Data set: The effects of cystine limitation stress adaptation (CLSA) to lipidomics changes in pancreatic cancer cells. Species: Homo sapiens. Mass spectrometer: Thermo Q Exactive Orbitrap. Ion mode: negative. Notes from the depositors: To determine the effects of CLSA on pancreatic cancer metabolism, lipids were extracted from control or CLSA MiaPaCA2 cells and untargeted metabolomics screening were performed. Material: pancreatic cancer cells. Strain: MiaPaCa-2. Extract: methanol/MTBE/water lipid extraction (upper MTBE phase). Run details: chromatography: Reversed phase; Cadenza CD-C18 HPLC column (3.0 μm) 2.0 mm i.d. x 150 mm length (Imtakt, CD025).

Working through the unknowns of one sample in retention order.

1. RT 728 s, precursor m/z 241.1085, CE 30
57.0343:11[C3H5O- (loss of C9H12O4)] 59.0136:25[C2H3O2- (loss of C10H14O3)] 61.9882:9 83.0507:18[C5H7O- (loss of C7H10O4)] 85.0301:21[C4H5O2- (loss of C8H12O3)] 87.0094:77[C3H3O3- (loss of C9H14O2)] 97.0670:10[C6H9O- (loss of C6H8O4)] 104.9549:20 111.0463:9 113.0254:7[C5H5O3- (loss of C7H12O2)] 127.0410:24[C6H7O3- (loss of C6H10O2)] 129.0568:9[C6H9O3- (loss of C6H8O2)] 130.9930:7 135.0828:8 137.0028:9 139.0775:7[C8H11O2- (loss of C4H6O3)] 153.0929:24[C9H13O2- (loss of C3H4O3)] 155.0362:10 157.0090:27 173.0462:92[C7H9O5- (loss of C5H8)] 180.9925:7 197.0829:17[C10H13O4- (loss of C2H4O)] 197.1189:39[C11H17O3- (loss of CO2)] 197.1552:57 218.9761:10 220.9845:24 223.1345:9 241.1085:100[C12H17O5- precursor]
What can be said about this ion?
Best ion formula, uncertain: C12H17O5-. This ion alone may not settle the call. The spectrum may be mixed.

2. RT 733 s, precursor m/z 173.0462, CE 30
57.0343:11[C3H5O- (loss of C4H4O4)] 59.0137:15[C2H3O2- (loss of C5H6O3)] 61.9882:5 71.0139:6[C3H3O2- (loss of C4H6O3)] 83.0507:7[C5H7O- (loss of C2H2O4)] 85.0301:16[C4H5O2- (loss of C3H4O3)] 85.0665:6[C5H9O- (loss of C2O4)] 87.0094:31[C3H3O3- (loss of C4H6O2)] 99.0462:5[C5H7O2- (loss of C2H2O3)] 111.0462:26[C6H7O2- (loss of CH2O3)] 111.0826:93 112.0859:4 127.0410:4[C6H7O3- (loss of CH2O2)] 129.0568:40[C6H9O3- (loss of CO2)] 129.0932:13 132.9918:4 145.0515:8[C6H9O4- (loss of CO)] 152.9978:6 155.0359:42[C7H7O4- (loss of H2O)] 173.0462:100[C7H9O5- precursor]
Identity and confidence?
Composition C7H9O5-; not identified further. The spectrum may be mixed.

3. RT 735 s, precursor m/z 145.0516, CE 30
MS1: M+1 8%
57.0344:6[C3H5O- (loss of C3H4O3)] 80.9962:4 83.0507:44[C5H7O- (loss of CH2O3)] 87.0094:96[C3H3O3- (loss of C3H6O)] 101.0618:37[C5H9O2- (loss of CO2)] 115.9217:100 116.9219:7 127.0411:23[C6H7O3- (loss of H2O)] 145.0516:30[C6H9O4- precursor]
Best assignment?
Best ion formula, uncertain: C6H9O4-.

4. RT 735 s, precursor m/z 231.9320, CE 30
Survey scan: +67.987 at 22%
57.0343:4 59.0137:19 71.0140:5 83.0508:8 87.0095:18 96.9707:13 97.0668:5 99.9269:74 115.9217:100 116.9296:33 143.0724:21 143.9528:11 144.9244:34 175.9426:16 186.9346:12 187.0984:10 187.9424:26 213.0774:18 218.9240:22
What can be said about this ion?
Reads as inorganic or metal-containing ion.

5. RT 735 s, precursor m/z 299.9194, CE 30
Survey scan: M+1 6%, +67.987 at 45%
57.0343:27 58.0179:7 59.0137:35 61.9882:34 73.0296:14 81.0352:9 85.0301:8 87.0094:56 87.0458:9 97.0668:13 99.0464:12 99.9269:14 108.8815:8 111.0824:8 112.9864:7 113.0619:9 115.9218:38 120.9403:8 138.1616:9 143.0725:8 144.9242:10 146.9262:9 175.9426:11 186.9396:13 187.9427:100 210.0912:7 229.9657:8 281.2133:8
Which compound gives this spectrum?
By mass alone: 87.0458 C4H7O2-, 87.0094 C3H3O3-, 85.0301 C4H5O2-, 81.0352 C5H5O-, 73.0296 C3H5O2-, 59.0137 C2H3O2-, 57.0343 C3H5O-. Formula: undetermined. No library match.

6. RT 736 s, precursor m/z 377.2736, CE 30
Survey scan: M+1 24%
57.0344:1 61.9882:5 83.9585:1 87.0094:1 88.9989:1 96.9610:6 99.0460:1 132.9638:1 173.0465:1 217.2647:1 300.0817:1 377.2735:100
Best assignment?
By mass alone: 99.0460 C5H7O2-, 87.0094 C3H3O3-, 57.0344 C3H5O-. Formula: undetermined. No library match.

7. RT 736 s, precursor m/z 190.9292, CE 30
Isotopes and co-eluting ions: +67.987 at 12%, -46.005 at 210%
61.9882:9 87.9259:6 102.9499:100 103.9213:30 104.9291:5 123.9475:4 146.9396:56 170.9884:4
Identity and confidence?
Reads as inorganic or metal-containing ion.

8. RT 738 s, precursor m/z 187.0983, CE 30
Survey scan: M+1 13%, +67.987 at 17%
59.0137:7[C2H3O2- (loss of C7H12O2)] 99.9269:4 125.0618:6[C7H9O2- (loss of C2H6O2)] 125.0982:100[C8H13O- (loss of CH2O3)] 126.1016:5 143.0723:24[C7H11O3- (loss of C2H4O)] 187.0983:96[C9H15O4- precursor]
Annotation?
Best ion formula, uncertain: C9H15O4-. This spectrum alone may not be enough to confirm it.

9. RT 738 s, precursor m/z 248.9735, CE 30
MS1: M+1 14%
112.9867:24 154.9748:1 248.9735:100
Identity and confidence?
Reads as inorganic or metal-containing ion. A better scan would help confirm this.

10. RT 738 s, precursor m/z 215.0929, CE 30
57.0344:12[C3H5O- (loss of C7H10O4)] 59.0137:32[C2H3O2- (loss of C8H12O3)] 61.9882:5 71.0139:8[C3H3O2- (loss of C7H12O3)] 73.0297:6[C3H5O2- (loss of C7H10O3)] 83.0507:3[C5H7O- (loss of C5H8O4)] 85.0300:2[C4H5O2- (loss of C6H10O3)] 87.0095:14[C3H3O3- (loss of C7H12O2)] 97.0670:5 99.0099:2 99.0463:3 109.0669:4[C7H9O- (loss of C3H6O4)] 111.0463:9 111.0826:7[C7H11O- (loss of C3H4O4)] 113.0619:6[C6H9O2- (loss of C4H6O3)] 125.0982:16[C8H13O- (loss of C2H2O4)] 127.0410:3[C6H7O3- (loss of C4H8O2)] 127.0774:7[C7H11O2- (loss of C3H4O3)] 129.0568:5[C6H9O3- (loss of C4H6O2)] 135.0827:2 137.0978:2[C9H13O- (loss of CH2O4)] 153.0931:11[C9H13O2- (loss of CH2O3)] 153.1294:13 157.0513:5[C7H9O4- (loss of C3H6O)] 171.1035:57[C9H15O3- (loss of CO2)] 197.0827:5[C10H13O4- (loss of H2O)] 197.1189:18 215.0929:100[C10H15O5- precursor]
Annotation?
Best ion formula, uncertain: C10H15O5-. The spectrum may be mixed.

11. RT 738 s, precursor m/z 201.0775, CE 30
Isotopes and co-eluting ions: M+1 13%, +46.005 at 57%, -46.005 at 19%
57.0344:21[C3H5O- (loss of C6H8O4)] 59.0137:15[C2H3O2- (loss of C7H10O3)] 73.0296:5[C3H5O2- (loss of C6H8O3)] 83.0507:6[C5H7O- (loss of C4H6O4)] 87.0094:100[C3H3O3- (loss of C6H10O2)] 97.0669:8[C6H9O- (loss of C3H4O4)] 99.0462:15[C5H7O2- (loss of C4H6O3)] 103.0046:12[C3H3O4- (loss of C6H10O)] 111.0825:5[C7H11O- (loss of C2H2O4)] 113.0619:26[C6H9O2- (loss of C3H4O3)] 127.0411:15[C6H7O3- (loss of C3H6O2)] 139.0775:6[C8H11O2- (loss of CH2O3)] 139.1138:32 143.0357:5[C6H7O4- (loss of C3H6O)] 157.0879:16[C8H13O3- (loss of CO2)] 159.0672:5[C7H11O4- (loss of C2H2O)] 180.9926:5 183.0669:5[C9H11O4- (loss of H2O)] 183.1034:15 201.0776:56[C9H13O5- precursor]
Annotation?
Best ion formula, uncertain: C9H13O5-.

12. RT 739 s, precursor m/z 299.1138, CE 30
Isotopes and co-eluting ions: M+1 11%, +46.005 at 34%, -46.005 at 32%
57.0343:62[C3H5O-] 59.0136:90[C2H3O2-] 61.9883:34 62.9613:15 73.0297:16[C3H5O2-] 85.0301:22[C4H5O2-] 87.0094:100[C3H3O3-] 95.0511:17[C6H7O-] 97.0668:18[C6H9O-] 99.0460:18[C5H7O2-] 111.0466:17 112.9867:22 113.0618:17[C6H9O2- (loss of C8H10O5)] 143.0726:19 167.0724:16[C9H11O3- (loss of C5H8O4)] 177.0932:16[C11H13O2- (loss of C3H6O5)] 184.9508:29 187.9423:32 255.1969:17 278.9887:23 299.1135:27[C14H19O7- precursor]
Which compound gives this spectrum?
Best ion formula, uncertain: C14H19O7-. A better scan would help confirm this.

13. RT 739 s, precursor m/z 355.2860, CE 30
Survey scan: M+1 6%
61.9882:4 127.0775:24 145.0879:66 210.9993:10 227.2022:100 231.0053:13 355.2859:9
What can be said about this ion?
Formula candidates: C21H39O4- 0.90. Top candidate: [M-H]- of C21H40O4. Assuming C21H39O4-: fragments: 227.2022 C14H27O2-, 145.0879 C7H13O3-, 127.0775 C7H11O2-. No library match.

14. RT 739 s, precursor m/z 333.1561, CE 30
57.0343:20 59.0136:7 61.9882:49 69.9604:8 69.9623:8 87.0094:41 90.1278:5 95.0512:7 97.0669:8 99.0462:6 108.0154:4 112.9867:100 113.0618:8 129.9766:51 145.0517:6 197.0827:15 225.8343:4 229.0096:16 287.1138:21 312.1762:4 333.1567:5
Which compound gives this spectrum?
Best ion formula, uncertain: C15H25O8-. This spectrum alone may not be enough to confirm it. The spectrum may be mixed.

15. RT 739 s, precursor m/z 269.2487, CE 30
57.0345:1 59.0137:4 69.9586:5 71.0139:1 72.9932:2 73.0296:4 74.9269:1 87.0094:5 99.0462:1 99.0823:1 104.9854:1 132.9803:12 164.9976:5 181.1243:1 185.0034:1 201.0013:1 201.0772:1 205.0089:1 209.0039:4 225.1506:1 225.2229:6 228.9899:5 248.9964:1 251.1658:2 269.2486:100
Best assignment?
Likely formula C17H34O2 ([M-H]-, ion C17H33O2-). The spectrum may be mixed.

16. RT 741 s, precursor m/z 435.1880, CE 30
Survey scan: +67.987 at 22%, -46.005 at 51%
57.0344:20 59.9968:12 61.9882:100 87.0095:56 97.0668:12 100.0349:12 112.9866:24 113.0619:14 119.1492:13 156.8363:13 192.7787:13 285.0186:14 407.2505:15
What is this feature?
By mass alone: 87.0095 C3H3O3-, 57.0344 C3H5O-. Formula: undetermined. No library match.

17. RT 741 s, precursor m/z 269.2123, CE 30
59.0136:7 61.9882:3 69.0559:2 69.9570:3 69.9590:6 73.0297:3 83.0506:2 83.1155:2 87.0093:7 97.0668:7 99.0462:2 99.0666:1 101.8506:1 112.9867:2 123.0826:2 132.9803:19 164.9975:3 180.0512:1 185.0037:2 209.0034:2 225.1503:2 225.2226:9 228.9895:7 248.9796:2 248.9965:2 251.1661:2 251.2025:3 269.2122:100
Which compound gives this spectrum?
Best ion formula, uncertain: C16H29O3-. The spectrum may be mixed.

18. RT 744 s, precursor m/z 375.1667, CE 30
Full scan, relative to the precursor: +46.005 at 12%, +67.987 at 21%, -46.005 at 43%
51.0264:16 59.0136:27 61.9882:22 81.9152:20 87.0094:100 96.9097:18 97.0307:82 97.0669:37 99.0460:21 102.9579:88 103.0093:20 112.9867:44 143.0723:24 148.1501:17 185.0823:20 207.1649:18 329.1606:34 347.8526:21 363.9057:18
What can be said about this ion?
Precursor loses CH2O2 to 329.1606. By mass alone: 99.0460 C5H7O2-, 87.0094 C3H3O3-, 59.0136 C2H3O2-. Formula: undetermined. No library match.

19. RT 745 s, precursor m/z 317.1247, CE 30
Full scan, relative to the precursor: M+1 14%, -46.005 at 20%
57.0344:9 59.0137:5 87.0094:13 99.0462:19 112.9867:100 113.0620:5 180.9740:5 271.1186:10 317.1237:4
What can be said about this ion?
Best ion formula, uncertain: C14H21O8-. This spectrum alone may not be enough to confirm it.
